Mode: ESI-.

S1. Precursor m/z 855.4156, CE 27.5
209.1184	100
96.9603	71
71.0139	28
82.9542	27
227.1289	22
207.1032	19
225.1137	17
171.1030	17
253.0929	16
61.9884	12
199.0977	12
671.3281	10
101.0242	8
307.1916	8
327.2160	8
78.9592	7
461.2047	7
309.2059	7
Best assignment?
Fragments with one fitting formula: 171.1030 C9H15O3-, 101.0242 C4H5O3-, 71.0139 C3H3O2-. No confident formula. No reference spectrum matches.

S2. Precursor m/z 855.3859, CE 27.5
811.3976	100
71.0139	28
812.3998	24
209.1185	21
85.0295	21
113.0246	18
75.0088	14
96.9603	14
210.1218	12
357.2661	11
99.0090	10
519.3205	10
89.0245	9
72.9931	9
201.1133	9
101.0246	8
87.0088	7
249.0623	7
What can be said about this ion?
Losses from the precursor: CO2 to 811.3976. Fragments with one fitting formula: 113.0246 C5H5O3-, 101.0246 C4H5O3-, 99.0090 C4H3O3-, 89.0245 C3H5O3-, 87.0088 C3H3O3-, 85.0295 C4H5O2-, 75.0088 C2H3O3-, 72.9931 C2HO3-, 71.0139 C3H3O2-. No confident formula. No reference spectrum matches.

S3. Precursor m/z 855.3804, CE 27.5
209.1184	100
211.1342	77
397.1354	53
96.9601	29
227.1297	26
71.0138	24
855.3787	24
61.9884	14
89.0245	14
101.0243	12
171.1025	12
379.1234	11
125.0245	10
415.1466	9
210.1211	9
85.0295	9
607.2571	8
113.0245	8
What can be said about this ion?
Fragments with one fitting formula: 171.1025 C9H15O3-, 125.0245 C6H5O3-, 113.0245 C5H5O3-, 101.0243 C4H5O3-, 89.0245 C3H5O3-, 85.0295 C4H5O2-, 71.0138 C3H3O2-. No confident formula. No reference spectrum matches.

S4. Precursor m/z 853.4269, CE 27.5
96.9602	100	HO4S-
79.9574	4
78.9592	3
Identity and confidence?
Tentative composition C40H69O17S-. Confidence 0.54.
Ranked candidates for C40H70O17S [M-H]-: 0.08 COC1C(OC2C(OCCC(CCC(C)C3CC(O)C4C3(C)CCC3C5(C)CCC(O)C(O)C5C(OS(=O)(=O)O)CC34O)C(C)C)OCC(O)C2O)OCC(O)C1O; 0.06 COC1C(OC2CCC3(C)C(C2)C(O)CC2(O)C3CCC3(C)C(C(C)CCC(CCOC4OCC(O)C(O)C4O)C(C)C)C(OS(=O)(=O)O)C(O)C32)OCC(O)C1O; 0.04 CCC(CCC(C)C1C(O)C(O)C2C1(C)CCC1C3(C)CCC(O)CC3C(O)CC12O)C(C)COC1OCC(O)C(OS(=O)(=O)O)C1OC1OCC(O)C(O)C1OC; 0.82 something else

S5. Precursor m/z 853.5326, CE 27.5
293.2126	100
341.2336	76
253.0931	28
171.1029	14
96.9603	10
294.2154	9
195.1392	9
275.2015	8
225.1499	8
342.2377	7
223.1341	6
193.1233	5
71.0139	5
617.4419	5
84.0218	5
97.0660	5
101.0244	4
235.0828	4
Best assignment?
Fragments with one fitting formula: 171.1029 C9H15O3-, 71.0139 C3H3O2-. No confident formula. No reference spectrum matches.

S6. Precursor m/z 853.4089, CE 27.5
209.1184	100	C12H17O3-
201.1134	38	C10H17O4-
397.1353	25	C15H25O12-
227.1291	15	C12H19O4-
71.0139	13	C3H3O2-
89.0246	10	C3H5O3-
96.9601	10
101.0245	8	C4H5O3-
210.1217	7
415.1463	7	C15H27O13-
113.0246	5	C5H5O3-
83.0503	5	C5H7O-
85.0296	5	C4H5O2-
125.0248	4
163.1133	4
235.0826	4
What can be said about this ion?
Tentative composition C39H65O20-. Confidence 0.58.

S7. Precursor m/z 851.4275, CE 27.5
61.9884	100
819.4025	45	C39H63O18- (loss of CH4O)
183.1391	33	C11H19O2-
211.1342	32	C12H19O3-
59.0139	14	C2H3O2-
71.0139	14	C3H3O2-
851.4258	13	precursor
820.4035	11
96.9602	10
209.1184	9	C12H17O3-
89.0245	9	C3H5O3-
101.0246	8	C4H5O3-
397.1351	6	C15H25O12-
113.0246	5	C5H5O3-
165.1284	4
227.1294	4
171.1033	3
125.0249	3
What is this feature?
Composition C40H67O19-; not identified further. Confidence 0.95.

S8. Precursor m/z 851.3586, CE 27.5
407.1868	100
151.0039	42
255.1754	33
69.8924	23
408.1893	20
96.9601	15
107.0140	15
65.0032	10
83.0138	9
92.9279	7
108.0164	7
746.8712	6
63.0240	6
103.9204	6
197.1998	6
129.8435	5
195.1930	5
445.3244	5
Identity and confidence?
Fragments with one fitting formula: 83.0138 C4H3O2-, 63.0240 C5H3-. No confident formula. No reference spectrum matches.

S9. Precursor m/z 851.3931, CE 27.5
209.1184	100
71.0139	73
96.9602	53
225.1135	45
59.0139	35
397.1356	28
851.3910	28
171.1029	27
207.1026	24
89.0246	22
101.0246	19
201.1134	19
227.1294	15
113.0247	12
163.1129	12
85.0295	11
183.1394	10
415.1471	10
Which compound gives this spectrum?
Fragments with one fitting formula: 171.1029 C9H15O3-, 163.1129 C11H15O-, 113.0247 C5H5O3-, 101.0246 C4H5O3-, 89.0246 C3H5O3-, 85.0295 C4H5O2-, 71.0139 C3H3O2-, 59.0139 C2H3O2-. No confident formula. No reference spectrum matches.

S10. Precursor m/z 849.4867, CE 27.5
849.4863	100	precursor
255.2331	39	C16H31O2-
169.1236	38	C10H17O2-
59.0139	18	C2H3O2-
71.0139	17	C3H3O2-
101.0246	13	C4H5O3-
89.0247	12	C3H5O3-
151.1130	11	C10H15O-
97.0660	6	C6H9O-
213.1134	5	C11H17O4-
397.1344	4
83.0142	3	C4H3O2-
125.0248	3	C6H5O3-
73.0293	3	C3H5O2-
256.2382	3
397.4255	2
99.0090	2	C4H3O3-
143.0354	2	C6H7O4-
Identity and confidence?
Ion C42H73O17-, likely [M-H]- of C42H74O17; structure open. Confidence 0.83.

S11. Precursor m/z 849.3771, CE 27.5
183.1392	100	C11H19O2-
687.3237	71	C33H51O15-
96.9603	49
849.3777	26	precursor
99.0089	23	C4H3O3-
71.0139	21	C3H3O2-
669.3144	21	C33H49O14-
165.1286	19	C11H17O-
209.1183	17	C12H17O3-
59.0139	15	C2H3O2-
85.0297	14	C4H5O2-
688.3292	13
61.9883	13
113.0245	12	C5H5O3-
75.0089	11	C2H3O3-
227.1290	10	C12H19O4-
625.3226	10	C32H49O12-
89.0244	6	C3H5O3-
Which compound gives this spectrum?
Tentative composition C39H61O20-. Confidence 0.79.

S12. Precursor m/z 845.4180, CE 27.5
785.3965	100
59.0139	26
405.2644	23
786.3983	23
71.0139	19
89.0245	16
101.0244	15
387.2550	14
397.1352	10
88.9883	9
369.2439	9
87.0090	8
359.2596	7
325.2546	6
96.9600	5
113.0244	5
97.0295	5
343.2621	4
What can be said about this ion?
Losses from the precursor: C2H4O2 to 785.3965. Fragments with one fitting formula: 101.0244 C4H5O3-, 89.0245 C3H5O3-, 87.0090 C3H3O3-, 71.0139 C3H3O2-, 59.0139 C2H3O2-. No confident formula. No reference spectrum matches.

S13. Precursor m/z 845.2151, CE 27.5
575.1408	100	C27H27O14-
593.1511	46	C27H29O15-
147.0454	20	C9H7O2-
353.0672	19	C19H13O7-
165.0558	18	C9H9O3-
576.1434	14
369.0614	13	C19H13O8-
489.1042	12	C23H21O12-
59.0138	10	C2H3O2-
283.0617	9	C16H11O5-
311.0566	9	C17H11O6-
399.0727	8	C20H15O9-
207.0667	8	C11H11O4-
473.1069	8
297.0760	7
594.1544	7
383.0785	6	C20H15O8-
323.0563	6	C18H11O6-
What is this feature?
Tentative composition C39H41O21-. Confidence 0.88.

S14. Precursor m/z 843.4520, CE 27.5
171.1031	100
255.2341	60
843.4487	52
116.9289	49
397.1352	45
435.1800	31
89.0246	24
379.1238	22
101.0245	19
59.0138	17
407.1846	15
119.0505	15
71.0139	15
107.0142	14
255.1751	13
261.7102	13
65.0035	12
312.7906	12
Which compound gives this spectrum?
Fragments with one fitting formula: 171.1031 C9H15O3-, 101.0245 C4H5O3-, 89.0246 C3H5O3-, 71.0139 C3H3O2-, 59.0138 C2H3O2-. No confident formula. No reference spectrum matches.

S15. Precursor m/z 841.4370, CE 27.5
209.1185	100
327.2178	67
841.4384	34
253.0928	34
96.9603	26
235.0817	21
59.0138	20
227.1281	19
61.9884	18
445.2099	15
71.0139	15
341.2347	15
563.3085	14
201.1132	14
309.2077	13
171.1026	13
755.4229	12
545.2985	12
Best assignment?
Fragments with one fitting formula: 171.1026 C9H15O3-, 71.0139 C3H3O2-, 59.0138 C2H3O2-. No confident formula. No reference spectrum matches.

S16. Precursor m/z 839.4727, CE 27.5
277.2173	100	C18H29O2-
289.1813	43	C18H25O3-
343.2484	32
116.9285	29
839.4673	20	precursor
253.0918	17
278.2211	16
171.1033	13	C9H15O3-
96.9601	12
117.9292	11
341.2338	10	C19H33O5-
61.9883	9
268.1732	9
354.7135	9
118.9272	9
59.0137	8	C2H3O2-
What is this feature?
Tentative composition C44H72O13P-. Confidence 0.68.

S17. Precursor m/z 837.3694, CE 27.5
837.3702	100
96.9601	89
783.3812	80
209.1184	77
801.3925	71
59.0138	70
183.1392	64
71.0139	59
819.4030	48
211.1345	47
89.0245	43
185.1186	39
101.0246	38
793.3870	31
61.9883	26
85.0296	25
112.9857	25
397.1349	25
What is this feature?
Losses from the precursor: HCl to 801.3925. Fragments with one fitting formula: 101.0246 C4H5O3-, 89.0245 C3H5O3-, 85.0296 C4H5O2-, 71.0139 C3H3O2-, 59.0138 C2H3O2-. No confident formula. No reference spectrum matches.

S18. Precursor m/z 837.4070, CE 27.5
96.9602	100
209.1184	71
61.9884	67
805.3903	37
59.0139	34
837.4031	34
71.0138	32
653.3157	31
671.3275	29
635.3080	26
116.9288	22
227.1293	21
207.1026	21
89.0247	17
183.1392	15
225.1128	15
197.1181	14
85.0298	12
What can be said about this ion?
Fragments with one fitting formula: 89.0247 C3H5O3-, 85.0298 C4H5O2-, 71.0138 C3H3O2-, 59.0139 C2H3O2-. No confident formula. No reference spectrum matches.

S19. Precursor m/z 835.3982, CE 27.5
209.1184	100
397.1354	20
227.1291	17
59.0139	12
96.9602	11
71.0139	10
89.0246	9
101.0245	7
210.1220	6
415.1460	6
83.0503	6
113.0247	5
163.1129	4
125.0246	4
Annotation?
Fragments with one fitting formula: 101.0245 C4H5O3-, 89.0246 C3H5O3-, 83.0503 C5H7O-, 71.0139 C3H3O2-, 59.0139 C2H3O2-. No confident formula. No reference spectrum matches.

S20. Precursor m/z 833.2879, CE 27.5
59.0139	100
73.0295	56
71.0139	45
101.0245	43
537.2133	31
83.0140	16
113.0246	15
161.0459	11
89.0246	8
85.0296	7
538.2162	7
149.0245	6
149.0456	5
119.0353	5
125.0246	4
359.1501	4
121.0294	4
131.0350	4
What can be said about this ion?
Fragments with one fitting formula: 161.0459 C6H9O5-, 149.0456 C5H9O5-, 113.0246 C5H5O3-, 101.0245 C4H5O3-, 89.0246 C3H5O3-, 85.0296 C4H5O2-, 83.0140 C4H3O2-, 73.0295 C3H5O2-, 71.0139 C3H3O2-, 59.0139 C2H3O2-. No confident formula. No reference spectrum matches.

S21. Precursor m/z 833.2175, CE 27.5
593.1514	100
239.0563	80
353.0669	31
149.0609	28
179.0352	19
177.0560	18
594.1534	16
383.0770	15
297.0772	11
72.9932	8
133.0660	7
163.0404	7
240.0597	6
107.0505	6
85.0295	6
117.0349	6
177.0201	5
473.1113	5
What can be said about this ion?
Fragments with one fitting formula: 107.0505 C7H7O-, 85.0295 C4H5O2-, 72.9932 C2HO3-. No confident formula. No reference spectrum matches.

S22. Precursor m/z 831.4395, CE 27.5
59.0139	100	C2H3O2-
101.0246	34	C4H5O3-
73.0296	31	C3H5O2-
71.0139	25	C3H3O2-
161.0458	13	C6H9O5-
113.0246	12	C5H5O3-
83.0140	9	C4H3O2-
149.0459	7	C5H9O5-
89.0246	7	C3H5O3-
85.0296	5	C4H5O2-
143.0351	4	C6H7O4-
119.0351	4	C4H7O4-
221.0674	4
131.0352	4
371.2074	4
Identity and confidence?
Tentative composition C41H67O17-. Confidence 0.65.

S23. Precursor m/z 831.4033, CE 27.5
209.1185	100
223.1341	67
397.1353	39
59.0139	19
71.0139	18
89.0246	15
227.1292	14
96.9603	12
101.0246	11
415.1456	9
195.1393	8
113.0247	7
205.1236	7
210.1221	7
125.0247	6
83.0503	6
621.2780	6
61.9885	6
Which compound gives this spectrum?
Fragments with one fitting formula: 125.0247 C6H5O3-, 113.0247 C5H5O3-, 101.0246 C4H5O3-, 89.0246 C3H5O3-, 83.0503 C5H7O-, 71.0139 C3H3O2-, 59.0139 C2H3O2-. No confident formula. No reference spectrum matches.

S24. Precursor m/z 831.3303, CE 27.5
167.1080	100	C10H15O2-
73.0295	73	C3H5O2-
59.0139	72	C2H3O2-
71.0139	44	C3H3O2-
101.0245	36	C4H5O3-
191.1080	35	C12H15O2-
209.1184	24	C12H17O3-
83.0139	19	C4H3O2-
113.0248	12	C5H5O3-
125.0245	9	C6H5O3-
143.0353	9	C6H7O4-
203.0564	9	C8H11O6-
221.1186	6	C13H17O3-
181.1241	5	C11H17O2-
85.0297	5	C4H5O2-
109.0298	5	C6H5O2-
155.0351	4	C7H7O4-
161.0453	4	C6H9O5-
Best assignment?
Tentative composition C38H55O20-. Confidence 0.63.

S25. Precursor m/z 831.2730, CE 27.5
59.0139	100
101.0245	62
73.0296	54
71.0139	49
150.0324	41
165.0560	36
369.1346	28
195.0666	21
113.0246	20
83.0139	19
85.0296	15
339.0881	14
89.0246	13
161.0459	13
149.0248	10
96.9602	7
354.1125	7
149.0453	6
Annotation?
Fragments with one fitting formula: 161.0459 C6H9O5-, 113.0246 C5H5O3-, 101.0245 C4H5O3-, 89.0246 C3H5O3-, 85.0296 C4H5O2-, 83.0139 C4H3O2-, 73.0296 C3H5O2-, 71.0139 C3H3O2-, 59.0139 C2H3O2-. No confident formula. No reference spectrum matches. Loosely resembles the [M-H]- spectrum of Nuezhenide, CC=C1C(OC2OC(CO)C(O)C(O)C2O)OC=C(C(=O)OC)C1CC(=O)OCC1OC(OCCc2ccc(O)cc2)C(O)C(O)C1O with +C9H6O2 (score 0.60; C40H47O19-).

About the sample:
Organism listed for the study: Rhynchosia volubilis
Mass spectrometer: Q Exactive
Study: Reference metabolome of Rhynchosia volubilis, several tissues, redundant spectra removed
